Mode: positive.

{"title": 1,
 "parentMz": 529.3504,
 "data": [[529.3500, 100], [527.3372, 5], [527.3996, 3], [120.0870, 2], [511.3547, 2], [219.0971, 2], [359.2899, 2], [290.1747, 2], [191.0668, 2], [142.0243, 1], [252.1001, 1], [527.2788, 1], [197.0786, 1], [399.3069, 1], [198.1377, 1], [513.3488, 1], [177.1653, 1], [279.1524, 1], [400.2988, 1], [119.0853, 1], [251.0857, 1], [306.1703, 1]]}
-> Ion formula probably C30H50NaO6+. A better scan would help confirm this. Elutes at 601 s.

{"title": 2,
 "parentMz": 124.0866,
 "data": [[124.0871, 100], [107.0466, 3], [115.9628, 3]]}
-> The ion is C6H10N3+. A better scan would help confirm this. Elutes at 601 s.

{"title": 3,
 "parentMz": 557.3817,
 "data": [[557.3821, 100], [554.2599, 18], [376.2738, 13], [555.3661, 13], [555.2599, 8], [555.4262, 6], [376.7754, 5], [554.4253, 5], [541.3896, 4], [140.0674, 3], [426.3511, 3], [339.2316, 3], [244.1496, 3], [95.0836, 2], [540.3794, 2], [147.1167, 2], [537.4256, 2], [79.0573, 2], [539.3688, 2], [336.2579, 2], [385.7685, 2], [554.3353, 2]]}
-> Ion formula probably C32H54NaO6+. A better scan would help confirm this. Elutes at 601 s.

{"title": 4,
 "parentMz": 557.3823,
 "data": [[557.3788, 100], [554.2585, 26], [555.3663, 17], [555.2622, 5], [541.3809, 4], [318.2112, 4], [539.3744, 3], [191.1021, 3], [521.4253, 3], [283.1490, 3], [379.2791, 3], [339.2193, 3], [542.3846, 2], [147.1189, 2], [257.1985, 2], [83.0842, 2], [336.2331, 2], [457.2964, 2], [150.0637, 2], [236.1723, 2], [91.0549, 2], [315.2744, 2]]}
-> Ion formula probably C32H54NaO6+. A better scan would help confirm this. Elutes at 602 s.

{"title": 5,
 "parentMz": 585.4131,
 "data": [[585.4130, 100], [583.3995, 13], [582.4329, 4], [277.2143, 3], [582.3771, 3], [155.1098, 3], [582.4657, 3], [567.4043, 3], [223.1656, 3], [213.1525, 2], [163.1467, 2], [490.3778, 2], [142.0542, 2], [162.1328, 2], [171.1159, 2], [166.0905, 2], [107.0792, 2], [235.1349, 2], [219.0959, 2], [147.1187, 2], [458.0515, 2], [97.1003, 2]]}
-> Ion formula probably C34H58NaO6+. This ion alone may not settle the call. Elutes at 602 s.

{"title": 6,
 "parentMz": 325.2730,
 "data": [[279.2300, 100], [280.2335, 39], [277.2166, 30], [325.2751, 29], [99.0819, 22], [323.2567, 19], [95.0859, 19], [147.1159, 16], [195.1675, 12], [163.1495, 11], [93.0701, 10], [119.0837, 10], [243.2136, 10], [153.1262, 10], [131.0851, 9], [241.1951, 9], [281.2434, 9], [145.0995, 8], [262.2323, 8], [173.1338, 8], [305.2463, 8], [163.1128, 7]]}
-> Fragments: 279.2300 C18H31O2+, 277.2166 C18H29O2+. Ion formula probably C20H37O3+. Elutes at 603 s.

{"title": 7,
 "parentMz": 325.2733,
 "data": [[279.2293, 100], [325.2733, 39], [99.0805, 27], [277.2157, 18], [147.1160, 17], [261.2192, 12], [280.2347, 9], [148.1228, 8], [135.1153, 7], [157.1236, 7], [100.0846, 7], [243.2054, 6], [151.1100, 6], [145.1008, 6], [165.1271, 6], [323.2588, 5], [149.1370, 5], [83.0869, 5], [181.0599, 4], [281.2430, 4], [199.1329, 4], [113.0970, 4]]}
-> Peaks explained: 279.2293 C18H31O2+, 277.2157 C18H29O2+, 99.0805 C6H11O+. Tentatively the lipid FA 18:2;O ethyl ester (C20H36O3, [M+H]+). Elutes at 604 s.

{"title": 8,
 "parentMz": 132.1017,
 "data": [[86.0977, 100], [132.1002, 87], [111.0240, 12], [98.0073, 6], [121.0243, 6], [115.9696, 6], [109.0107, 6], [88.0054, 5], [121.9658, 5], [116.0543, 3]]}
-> The ion is C6H14NO2+. A better scan would help confirm this. Elutes at 604 s.

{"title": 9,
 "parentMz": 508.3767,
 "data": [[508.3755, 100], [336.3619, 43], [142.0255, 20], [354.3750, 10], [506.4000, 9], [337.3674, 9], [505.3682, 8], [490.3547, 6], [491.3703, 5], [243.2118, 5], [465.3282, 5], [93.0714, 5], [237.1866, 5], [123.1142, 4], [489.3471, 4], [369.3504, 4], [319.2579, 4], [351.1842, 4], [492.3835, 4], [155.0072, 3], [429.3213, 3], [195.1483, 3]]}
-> Probably LPE O-21:1, C26H54NO6P, as [M+H]+. A better scan would help confirm this. Elutes at 604 s.

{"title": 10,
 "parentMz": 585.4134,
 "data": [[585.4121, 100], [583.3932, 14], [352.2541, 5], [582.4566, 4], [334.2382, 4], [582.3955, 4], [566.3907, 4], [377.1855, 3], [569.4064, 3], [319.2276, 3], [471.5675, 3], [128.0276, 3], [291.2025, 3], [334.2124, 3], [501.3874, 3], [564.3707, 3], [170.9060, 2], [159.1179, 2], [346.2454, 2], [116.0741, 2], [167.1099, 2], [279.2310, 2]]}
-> Ion formula probably C34H58NaO6+. This ion alone may not settle the call. Elutes at 605 s.

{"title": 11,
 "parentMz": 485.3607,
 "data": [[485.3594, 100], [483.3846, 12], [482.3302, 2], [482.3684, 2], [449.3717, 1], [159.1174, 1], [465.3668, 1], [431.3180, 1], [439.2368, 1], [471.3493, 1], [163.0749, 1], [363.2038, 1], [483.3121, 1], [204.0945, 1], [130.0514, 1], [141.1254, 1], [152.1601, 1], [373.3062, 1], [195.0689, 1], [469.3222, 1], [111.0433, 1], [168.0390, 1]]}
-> Ion formula probably C29H50NaO4+. This ion alone may not settle the call. Elutes at 605 s.

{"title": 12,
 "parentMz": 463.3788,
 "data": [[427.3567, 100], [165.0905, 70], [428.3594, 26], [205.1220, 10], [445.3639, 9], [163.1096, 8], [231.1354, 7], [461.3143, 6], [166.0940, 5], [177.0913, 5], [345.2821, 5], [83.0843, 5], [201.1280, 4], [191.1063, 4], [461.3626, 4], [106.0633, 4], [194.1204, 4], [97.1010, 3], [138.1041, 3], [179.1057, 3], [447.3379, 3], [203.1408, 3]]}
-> Fragment formulas: 445.3639 C29H49O3+, 427.3567 C29H47O2+, 205.1220 C13H17O2+, 177.0913 C11H13O2+, 165.0905 C10H13O2+, 83.0843 C6H11+. [M+H]+ of C29H50O4; a weak lead is Cc1c(C)c2c(c(C)c1O)CCC(C)(CCCC(C)CCCC(C)(O)CCCC(C)(C)O)O2 or something close to it. Likely class: Prenol lipids. Elutes at 605 s.
Ranked candidates for C29H50O4 [M+H]+: Cc1c(C)c2c(c(C)c1O)CCC(C)(CCCC(C)CCCC(C)(O)CCCC(C)(C)O)O2 (0.37); CC1=C(C)C(=O)C(CCC(C)(O)CCCC(C)CCCC(C)CCCC(C)(C)O)=C(C)C1=O (0.10); Cc1c(C)c2c(c(C)c1O)CCC(C)(CCCC(C)CC(O)CC(C)CCCC(C)(C)O)O2 (0.09); Cc1c(C)c2c(c(C)c1O)CC(O)C(C)(CCCC(C)CCCC(C)CCCC(C)CO)O2 (in silico) (0.04); something else (0.40)

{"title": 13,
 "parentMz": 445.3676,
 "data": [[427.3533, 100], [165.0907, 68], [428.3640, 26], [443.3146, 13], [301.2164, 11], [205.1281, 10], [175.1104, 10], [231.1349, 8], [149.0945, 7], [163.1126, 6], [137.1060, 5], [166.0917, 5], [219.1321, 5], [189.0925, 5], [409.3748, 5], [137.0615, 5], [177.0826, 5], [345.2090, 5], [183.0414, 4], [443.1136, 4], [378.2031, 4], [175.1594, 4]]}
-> Main product ions: 427.3533 C29H47O2+, 165.0907 C10H13O2+. Ion formula probably C29H49O3+. Elutes at 608 s.

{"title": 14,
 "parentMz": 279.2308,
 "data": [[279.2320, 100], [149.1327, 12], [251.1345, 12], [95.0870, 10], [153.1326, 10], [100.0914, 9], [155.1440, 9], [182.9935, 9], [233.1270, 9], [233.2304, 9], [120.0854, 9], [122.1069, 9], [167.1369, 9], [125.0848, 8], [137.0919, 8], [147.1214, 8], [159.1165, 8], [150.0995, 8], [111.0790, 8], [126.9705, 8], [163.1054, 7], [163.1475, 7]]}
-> Main product ions: 163.1475 C12H19+, 149.1327 C11H17+, 111.0790 C7H11O+. Ion formula probably C18H31O2+. Elutes at 609 s.

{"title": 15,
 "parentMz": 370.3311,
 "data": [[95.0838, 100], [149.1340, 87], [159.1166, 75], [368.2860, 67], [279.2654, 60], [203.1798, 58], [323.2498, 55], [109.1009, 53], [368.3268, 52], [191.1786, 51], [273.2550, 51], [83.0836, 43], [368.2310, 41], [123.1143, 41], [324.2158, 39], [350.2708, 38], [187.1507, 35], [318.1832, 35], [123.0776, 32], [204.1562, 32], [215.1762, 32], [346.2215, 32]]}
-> Ion formula probably C22H44NO3+. Elutes at 610 s.

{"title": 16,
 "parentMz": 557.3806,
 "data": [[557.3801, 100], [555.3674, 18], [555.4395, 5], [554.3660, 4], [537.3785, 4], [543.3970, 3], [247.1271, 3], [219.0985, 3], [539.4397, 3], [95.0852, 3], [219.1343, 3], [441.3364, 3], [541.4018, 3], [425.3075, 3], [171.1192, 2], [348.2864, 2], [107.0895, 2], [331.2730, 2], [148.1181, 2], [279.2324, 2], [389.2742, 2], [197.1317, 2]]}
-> Ion formula probably C32H54NaO6+. A better scan would help confirm this. Elutes at 611 s.

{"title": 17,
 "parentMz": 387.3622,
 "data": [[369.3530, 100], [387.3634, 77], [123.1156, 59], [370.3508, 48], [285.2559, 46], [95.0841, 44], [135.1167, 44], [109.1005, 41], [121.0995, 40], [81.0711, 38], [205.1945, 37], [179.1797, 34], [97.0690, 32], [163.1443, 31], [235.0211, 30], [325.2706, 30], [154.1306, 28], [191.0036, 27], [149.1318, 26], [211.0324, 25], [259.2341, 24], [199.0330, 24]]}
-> Fragments: 369.3530 C27H45+, 285.2559 C21H33+, 123.1156 C9H15+, 95.0841 C7H11+. Ion formula probably C27H47O+. Some main peaks are unassigned, so the spectrum may be mixed. Elutes at 611 s.

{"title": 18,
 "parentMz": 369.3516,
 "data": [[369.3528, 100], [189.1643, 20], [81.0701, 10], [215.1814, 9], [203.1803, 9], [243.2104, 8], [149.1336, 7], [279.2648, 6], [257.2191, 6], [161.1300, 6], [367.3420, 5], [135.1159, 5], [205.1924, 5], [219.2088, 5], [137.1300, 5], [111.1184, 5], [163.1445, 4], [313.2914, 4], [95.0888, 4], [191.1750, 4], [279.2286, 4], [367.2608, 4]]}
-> Main product ions: 189.1643 C14H21+, 81.0701 C6H9+. Ion formula probably C27H45+. Elutes at 612 s.

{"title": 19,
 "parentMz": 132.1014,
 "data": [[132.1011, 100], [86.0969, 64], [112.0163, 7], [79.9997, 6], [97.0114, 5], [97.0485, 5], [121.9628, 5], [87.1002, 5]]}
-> [M+H]+ of C6H13NO2; a weak lead is Leucine, CC(C)CC(N)C(=O)O or something close to it. Likely class: Carboxylic acids and derivatives. A better scan would help confirm this. Elutes at 612 s.
Ranked candidates for C6H13NO2 [M+H]+: Leucine, CC(C)CC(N)C(=O)O (0.66); Isoleucine, CCC(C)C(N)C(=O)O (0.04); something else (0.30)

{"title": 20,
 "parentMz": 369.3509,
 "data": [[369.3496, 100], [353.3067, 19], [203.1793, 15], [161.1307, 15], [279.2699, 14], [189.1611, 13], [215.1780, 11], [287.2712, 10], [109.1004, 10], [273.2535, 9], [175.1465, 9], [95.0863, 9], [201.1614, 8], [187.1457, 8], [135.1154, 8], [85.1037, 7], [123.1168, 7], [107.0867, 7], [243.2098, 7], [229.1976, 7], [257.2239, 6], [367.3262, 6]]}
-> Peaks explained: 287.2712 C21H35+, 215.1780 C16H23+, 203.1793 C15H23+, 175.1465 C13H19+, 109.1004 C8H13+, 95.0863 C7H11+. Ion formula probably C27H45+. Elutes at 613 s.

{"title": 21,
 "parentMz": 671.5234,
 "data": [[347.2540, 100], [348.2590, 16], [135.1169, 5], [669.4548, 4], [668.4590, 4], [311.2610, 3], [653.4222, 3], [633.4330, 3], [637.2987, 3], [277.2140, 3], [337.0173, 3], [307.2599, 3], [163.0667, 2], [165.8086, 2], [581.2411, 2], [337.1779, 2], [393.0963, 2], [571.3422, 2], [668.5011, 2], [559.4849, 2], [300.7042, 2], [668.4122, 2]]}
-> Ion formula probably C40H72NaO6+. A better scan would help confirm this. Elutes at 614 s.

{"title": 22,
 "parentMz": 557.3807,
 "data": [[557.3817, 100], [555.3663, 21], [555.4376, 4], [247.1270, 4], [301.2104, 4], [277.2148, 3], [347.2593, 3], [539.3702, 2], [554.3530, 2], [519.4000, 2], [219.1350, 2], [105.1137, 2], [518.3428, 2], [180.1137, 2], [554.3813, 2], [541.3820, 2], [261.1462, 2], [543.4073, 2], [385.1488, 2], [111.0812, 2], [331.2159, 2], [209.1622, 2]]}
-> Assigned ions: 347.2593 C22H35O3+, 277.2148 C18H29O2+. Ion formula probably C34H53O6+. Elutes at 616 s.

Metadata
Sample origin: Mus musculus
Mass spectrometer: maXis
Preparation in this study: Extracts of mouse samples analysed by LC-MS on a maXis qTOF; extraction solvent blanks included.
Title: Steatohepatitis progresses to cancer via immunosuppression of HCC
